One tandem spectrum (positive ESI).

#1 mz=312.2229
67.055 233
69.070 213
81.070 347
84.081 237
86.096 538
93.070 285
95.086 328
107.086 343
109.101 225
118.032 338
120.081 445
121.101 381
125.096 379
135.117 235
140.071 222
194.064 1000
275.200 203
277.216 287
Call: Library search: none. No formula scored well. Small ions: 135.117 C10H15+, 121.101 C9H13+, 120.081 C8H10N+, 109.101 C8H13+, 107.086 C8H11+, 95.086 C7H11+, 93.070 C7H9+, 86.096 C5H12N+, 84.081 C5H10N+, 81.070 C6H9+, 69.070 C5H9+, 67.055 C5H7+. Commonly read as 120.081 (phenylalanine immonium), 86.096 (leucine or isoleucine immonium), 84.081 (lysine or pipecolate immonium), though other structures fit. Elutes at 3.2 min.

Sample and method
Sample origin: Mus musculus
MS platform: Q-Exactive
Preparation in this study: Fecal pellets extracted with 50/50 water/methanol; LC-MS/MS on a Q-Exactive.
Setting: In chamber
Latitude and longitude as deposited: 32.84 N, 117.26 W
Genotype: LDLR knockout
Material: feces
Dose: 8 weeks
Time: collection 1
Cage: 1
Medium: high-fat diet
Treatment: intermittent hypoxia (IHH)
Extract: 50/50 water/methanol
Title: Mouse Fecal Metabolites
Tags: Mouse, Fecal, Feces
MassIVE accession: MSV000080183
